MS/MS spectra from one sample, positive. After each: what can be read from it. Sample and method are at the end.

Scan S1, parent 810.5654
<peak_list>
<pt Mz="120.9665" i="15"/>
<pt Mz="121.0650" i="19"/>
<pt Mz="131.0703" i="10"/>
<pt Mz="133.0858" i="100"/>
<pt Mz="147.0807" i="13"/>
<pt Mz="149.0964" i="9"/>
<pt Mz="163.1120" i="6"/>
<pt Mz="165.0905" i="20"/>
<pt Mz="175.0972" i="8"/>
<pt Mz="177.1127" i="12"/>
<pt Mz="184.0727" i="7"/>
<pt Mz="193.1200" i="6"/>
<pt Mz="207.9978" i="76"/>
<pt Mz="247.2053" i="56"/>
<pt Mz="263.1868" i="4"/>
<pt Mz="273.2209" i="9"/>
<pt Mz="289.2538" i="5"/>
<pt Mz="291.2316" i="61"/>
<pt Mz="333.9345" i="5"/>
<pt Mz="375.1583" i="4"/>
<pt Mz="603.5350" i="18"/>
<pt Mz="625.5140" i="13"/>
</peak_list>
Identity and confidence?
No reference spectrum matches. No confident formula. By mass alone: 163.1120 C11H15O+, 149.0964 C10H13O+, 131.0703 C6H11O3+, 121.0650 C8H9O+. Observed at 835 s.

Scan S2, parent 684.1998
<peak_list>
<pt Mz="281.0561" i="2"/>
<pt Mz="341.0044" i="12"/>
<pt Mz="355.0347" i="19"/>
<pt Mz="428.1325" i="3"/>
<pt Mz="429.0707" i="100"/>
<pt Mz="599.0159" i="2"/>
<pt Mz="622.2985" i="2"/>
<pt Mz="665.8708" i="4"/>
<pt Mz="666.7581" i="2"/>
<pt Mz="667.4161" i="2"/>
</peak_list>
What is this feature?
Reads as siloxane background ion. This scan alone may not settle the call. Observed at 49 s.

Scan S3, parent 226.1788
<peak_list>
<pt Mz="114.8432" i="3"/>
<pt Mz="127.9466" i="3"/>
<pt Mz="140.8972" i="3"/>
<pt Mz="151.0329" i="3"/>
<pt Mz="163.1476" i="13" label="C12H19+ loss of CH5NO2"/>
<pt Mz="173.0256" i="3"/>
<pt Mz="173.1316" i="6" label="C13H17+ loss of 2 H2O + NH3"/>
<pt Mz="180.1746" i="20" label="C12H22N+ loss of CH2O2"/>
<pt Mz="181.1588" i="4" label="C12H21O+ loss of CH3NO"/>
<pt Mz="183.9209" i="2"/>
<pt Mz="198.1853" i="11" label="C12H24NO+ loss of CO"/>
<pt Mz="208.1695" i="18" label="C13H22NO+ loss of H2O"/>
<pt Mz="226.1795" i="100" label="C13H24NO2+ (precursor)"/>
</peak_list>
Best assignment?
C13H24NO2+; most likely C13H23NO2 as [M+H]+. No structure assigned. Observed at 225 s.

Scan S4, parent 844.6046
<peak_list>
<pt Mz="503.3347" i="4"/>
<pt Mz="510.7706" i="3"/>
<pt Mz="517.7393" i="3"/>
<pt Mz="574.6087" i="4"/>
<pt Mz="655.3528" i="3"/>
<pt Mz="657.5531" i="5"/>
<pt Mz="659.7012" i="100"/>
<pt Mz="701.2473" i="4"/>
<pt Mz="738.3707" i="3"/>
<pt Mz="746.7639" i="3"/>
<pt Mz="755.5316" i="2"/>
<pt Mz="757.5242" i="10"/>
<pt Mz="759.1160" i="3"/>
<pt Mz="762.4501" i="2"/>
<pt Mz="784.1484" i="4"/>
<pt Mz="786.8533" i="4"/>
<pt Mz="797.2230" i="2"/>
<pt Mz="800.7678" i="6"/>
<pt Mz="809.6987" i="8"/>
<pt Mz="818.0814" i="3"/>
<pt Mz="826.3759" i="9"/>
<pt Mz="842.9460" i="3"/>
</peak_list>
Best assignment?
Ion formula probably C46H87NO10P+. This scan alone may not settle the call. Some main peaks are unassigned, so the spectrum may be mixed. Observed at 761 s.

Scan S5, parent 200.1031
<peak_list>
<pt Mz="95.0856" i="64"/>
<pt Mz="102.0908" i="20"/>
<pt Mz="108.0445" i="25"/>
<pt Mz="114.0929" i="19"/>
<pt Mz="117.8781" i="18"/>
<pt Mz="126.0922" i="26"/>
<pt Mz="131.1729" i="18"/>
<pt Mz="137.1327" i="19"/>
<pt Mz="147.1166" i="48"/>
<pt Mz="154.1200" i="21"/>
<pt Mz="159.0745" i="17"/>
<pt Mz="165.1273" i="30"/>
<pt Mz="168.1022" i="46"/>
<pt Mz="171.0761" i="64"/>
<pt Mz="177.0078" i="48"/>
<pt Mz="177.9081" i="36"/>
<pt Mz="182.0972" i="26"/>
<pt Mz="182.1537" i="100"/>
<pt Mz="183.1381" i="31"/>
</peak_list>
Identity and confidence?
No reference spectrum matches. No confident formula. By mass alone: 171.0761 C7H11N2O3+, 147.1166 C11H15+, 126.0922 C7H12NO+, 108.0445 C6H6NO+, 95.0856 C7H11+. Observed at 251 s.

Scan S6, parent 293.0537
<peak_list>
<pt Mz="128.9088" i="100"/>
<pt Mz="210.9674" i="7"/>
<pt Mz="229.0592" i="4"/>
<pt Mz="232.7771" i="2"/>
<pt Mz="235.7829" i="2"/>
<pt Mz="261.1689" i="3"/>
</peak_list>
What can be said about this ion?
Reads as inorganic or metal-containing ion. Observed at 191 s.

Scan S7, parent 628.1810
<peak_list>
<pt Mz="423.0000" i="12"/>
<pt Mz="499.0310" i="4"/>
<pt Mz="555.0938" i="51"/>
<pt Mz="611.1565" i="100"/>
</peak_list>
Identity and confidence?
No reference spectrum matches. Formula candidates: C34H30NO11+ (score 0.71, explains 84%). Top candidate: [M+NH4]+ of C34H26O11. If C34H30NO11+: assigned ions: 611.1565 C34H27O11+, 555.0938 C30H19O11+. Mass differences fit NH3 to 611.1565. Observed at 435 s.

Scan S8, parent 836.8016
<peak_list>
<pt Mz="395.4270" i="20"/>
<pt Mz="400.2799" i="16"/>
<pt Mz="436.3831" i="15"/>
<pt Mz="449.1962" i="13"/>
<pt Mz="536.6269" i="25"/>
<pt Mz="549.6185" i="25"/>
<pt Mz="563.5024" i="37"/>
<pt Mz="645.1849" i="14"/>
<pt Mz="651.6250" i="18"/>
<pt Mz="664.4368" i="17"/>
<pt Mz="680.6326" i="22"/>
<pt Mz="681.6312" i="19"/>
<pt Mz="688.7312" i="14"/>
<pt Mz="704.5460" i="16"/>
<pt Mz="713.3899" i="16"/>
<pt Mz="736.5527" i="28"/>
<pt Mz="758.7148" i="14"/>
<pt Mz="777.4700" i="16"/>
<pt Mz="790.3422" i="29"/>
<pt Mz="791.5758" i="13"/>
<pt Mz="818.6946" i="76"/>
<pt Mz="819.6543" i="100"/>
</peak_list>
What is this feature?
Ion formula probably C53H106NO5+. This scan alone may not settle the call. Observed at 184 s.

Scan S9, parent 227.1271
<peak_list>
<pt Mz="95.0856" i="71" label="C7H11+ loss of C5H8O4"/>
<pt Mz="97.1011" i="49" label="C7H13+ loss of C5H6O4"/>
<pt Mz="100.1124" i="27"/>
<pt Mz="107.0859" i="25" label="C8H11+ loss of C4H8O4"/>
<pt Mz="109.1011" i="100" label="C8H13+ loss of C4H6O4"/>
<pt Mz="111.0206" i="25"/>
<pt Mz="113.0969" i="25" label="C7H13O+ loss of C5H6O3"/>
<pt Mz="121.1009" i="47" label="C9H13+ loss of C3H6O4"/>
<pt Mz="123.1169" i="31" label="C9H15+ loss of C3H4O4"/>
<pt Mz="129.0695" i="47" label="C10H9+ loss of C2H10O4"/>
<pt Mz="135.1169" i="71" label="C10H15+ loss of C2H4O4"/>
<pt Mz="147.0802" i="28" label="C10H11O+ loss of C2H8O3"/>
<pt Mz="149.1324" i="32" label="C11H17+ loss of CH2O4"/>
<pt Mz="151.1483" i="35"/>
<pt Mz="162.9920" i="40"/>
<pt Mz="163.1467" i="25"/>
<pt Mz="168.1581" i="27"/>
<pt Mz="191.1796" i="62"/>
<pt Mz="199.1011" i="51"/>
<pt Mz="209.1508" i="30"/>
<pt Mz="209.1644" i="36"/>
<pt Mz="209.1882" i="47"/>
</peak_list>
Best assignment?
C12H19O4+; most likely C12H18O4 as [M+H]+. No structure assigned. Observed at 470 s.

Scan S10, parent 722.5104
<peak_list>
<pt Mz="121.0649" i="16" label="C8H9O+"/>
<pt Mz="131.0703" i="10" label="C6H11O3+"/>
<pt Mz="133.0860" i="100" label="C6H13O3+"/>
<pt Mz="147.0804" i="17" label="C10H11O+"/>
<pt Mz="149.0962" i="6" label="C10H13O+"/>
<pt Mz="163.1120" i="3"/>
<pt Mz="165.0910" i="17" label="C10H13O2+"/>
<pt Mz="167.1068" i="3"/>
<pt Mz="175.0966" i="5" label="C8H15O4+"/>
<pt Mz="177.1121" i="20" label="C8H17O4+"/>
<pt Mz="184.0732" i="6"/>
<pt Mz="191.1060" i="6" label="C12H15O2+"/>
<pt Mz="193.1219" i="3"/>
<pt Mz="209.1171" i="5" label="C12H17O3+"/>
<pt Mz="221.1385" i="3"/>
<pt Mz="245.1897" i="3"/>
<pt Mz="247.2056" i="54" label="C17H27O+"/>
<pt Mz="273.2213" i="7" label="C19H29O+"/>
<pt Mz="289.2527" i="4"/>
<pt Mz="291.2318" i="74" label="C19H31O2+"/>
<pt Mz="317.2458" i="3"/>
<pt Mz="335.2596" i="3"/>
</peak_list>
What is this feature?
[M+NH4]+ of C37H68O12; a weak lead is CCCCCCCCCc1ccc(OCCOCCOCCOCCOCCOCCOCCOCCOCCOCCOCCO)cc1 or something close to it. Observed at 833 s.
Structure candidates for C37H68O12 [M+NH4]+, most likely first: CCCCCCCCCc1ccc(OCCOCCOCCOCCOCCOCCOCCOCCOCCOCCOCCO)cc1, p=0.34; CCCCCCC(C)(C)c1ccc(OCCOCCOCCOCCOCCOCCOCCOCCOCCOCCOCCO)cc1, p=0.05; CCC(C)CCC(CC)c1ccc(OCCOCCOCCOCCOCCOCCOCCOCCOCCOCCOCCO)cc1, p=0.05; CCCCCC(C)(CC)c1ccc(OCCOCCOCCOCCOCCOCCOCCOCCOCCOCCOCCO)cc1, p=0.04; something else, p=0.52

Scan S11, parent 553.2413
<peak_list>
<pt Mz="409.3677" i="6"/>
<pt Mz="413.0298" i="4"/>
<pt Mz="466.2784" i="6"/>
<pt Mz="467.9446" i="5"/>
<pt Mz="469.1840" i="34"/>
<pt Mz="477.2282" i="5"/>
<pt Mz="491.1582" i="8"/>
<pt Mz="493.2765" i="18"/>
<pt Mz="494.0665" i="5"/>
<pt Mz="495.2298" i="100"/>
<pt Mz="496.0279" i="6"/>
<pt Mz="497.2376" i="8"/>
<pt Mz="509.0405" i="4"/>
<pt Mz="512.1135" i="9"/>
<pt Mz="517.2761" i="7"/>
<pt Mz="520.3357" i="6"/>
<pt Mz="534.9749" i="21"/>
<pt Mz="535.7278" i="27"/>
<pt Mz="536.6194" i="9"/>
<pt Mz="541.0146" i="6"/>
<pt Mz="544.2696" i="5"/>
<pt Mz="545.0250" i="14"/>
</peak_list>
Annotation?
Ion formula probably C29H38NaO9+. Some main peaks are unassigned, so the spectrum may be mixed. Observed at 512 s.

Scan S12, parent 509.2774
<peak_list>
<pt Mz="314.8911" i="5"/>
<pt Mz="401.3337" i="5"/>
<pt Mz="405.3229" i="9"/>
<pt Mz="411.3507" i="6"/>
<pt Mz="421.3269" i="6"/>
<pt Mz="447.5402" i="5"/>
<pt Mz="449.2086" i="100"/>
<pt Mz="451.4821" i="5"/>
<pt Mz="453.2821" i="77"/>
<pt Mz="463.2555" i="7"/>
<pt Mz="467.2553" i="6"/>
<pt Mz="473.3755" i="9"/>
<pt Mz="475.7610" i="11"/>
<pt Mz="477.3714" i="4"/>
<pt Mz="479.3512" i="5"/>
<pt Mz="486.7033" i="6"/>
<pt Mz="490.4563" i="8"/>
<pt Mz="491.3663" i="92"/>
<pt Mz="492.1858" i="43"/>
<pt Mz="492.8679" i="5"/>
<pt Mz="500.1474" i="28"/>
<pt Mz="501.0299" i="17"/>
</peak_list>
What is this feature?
Ion formula probably C29H43NaO4P+. Another ion of the same compound would help confirm this. Observed at 178 s.

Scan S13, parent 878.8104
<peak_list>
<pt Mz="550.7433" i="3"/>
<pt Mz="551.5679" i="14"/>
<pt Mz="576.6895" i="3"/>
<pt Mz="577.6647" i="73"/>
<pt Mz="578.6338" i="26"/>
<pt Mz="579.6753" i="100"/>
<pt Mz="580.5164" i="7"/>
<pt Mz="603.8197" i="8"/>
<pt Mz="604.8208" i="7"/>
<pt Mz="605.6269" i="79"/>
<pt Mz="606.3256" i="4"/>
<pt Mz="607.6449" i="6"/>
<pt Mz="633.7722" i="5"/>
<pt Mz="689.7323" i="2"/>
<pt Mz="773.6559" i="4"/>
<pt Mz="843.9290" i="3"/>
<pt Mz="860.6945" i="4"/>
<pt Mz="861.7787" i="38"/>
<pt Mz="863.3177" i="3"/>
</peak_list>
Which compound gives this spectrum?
Ion formula probably C55H106NO6+. What was isolated is the M+2 isotope of that ion. Observed at 185 s.

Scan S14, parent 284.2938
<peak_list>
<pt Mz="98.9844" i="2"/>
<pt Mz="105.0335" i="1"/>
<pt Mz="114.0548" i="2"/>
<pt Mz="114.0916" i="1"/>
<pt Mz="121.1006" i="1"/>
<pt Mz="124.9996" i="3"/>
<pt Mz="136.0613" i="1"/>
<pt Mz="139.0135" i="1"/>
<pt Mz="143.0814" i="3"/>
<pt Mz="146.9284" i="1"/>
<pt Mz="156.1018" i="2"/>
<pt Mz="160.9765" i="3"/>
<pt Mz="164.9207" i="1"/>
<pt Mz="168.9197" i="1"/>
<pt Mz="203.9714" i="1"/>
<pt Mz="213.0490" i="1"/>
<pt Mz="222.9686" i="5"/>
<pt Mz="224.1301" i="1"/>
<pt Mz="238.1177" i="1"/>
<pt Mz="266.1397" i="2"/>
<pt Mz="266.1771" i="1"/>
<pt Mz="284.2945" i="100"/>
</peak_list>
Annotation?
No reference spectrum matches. No confident formula. By mass alone: 114.0916 C6H12NO+. Observed at 159 s.

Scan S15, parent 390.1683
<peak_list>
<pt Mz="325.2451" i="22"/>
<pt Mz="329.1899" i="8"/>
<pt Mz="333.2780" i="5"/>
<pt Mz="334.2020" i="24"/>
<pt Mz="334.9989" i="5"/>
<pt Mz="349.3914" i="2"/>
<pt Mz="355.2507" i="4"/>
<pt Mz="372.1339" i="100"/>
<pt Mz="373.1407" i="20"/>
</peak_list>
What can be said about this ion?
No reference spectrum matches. Formula candidates: C16H28N3O6S+ (score 0.23, explains 34%). Mass differences fit NH3 to 373.1407. Observed at 500 s.

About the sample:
Organism: Homo sapiens
Mass spectrometer: LTQ Orbitrap Velos
Treatment: pandemic H1N1 influenza virus (Cal04)
Extract: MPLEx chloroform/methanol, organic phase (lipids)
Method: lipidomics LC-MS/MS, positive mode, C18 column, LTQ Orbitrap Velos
Time: 48 h
Strain: Calu-3
Material: cultured lung cells, lipid extract
Dataset: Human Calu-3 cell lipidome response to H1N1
Keywords: omics, lipidomics, H7N9
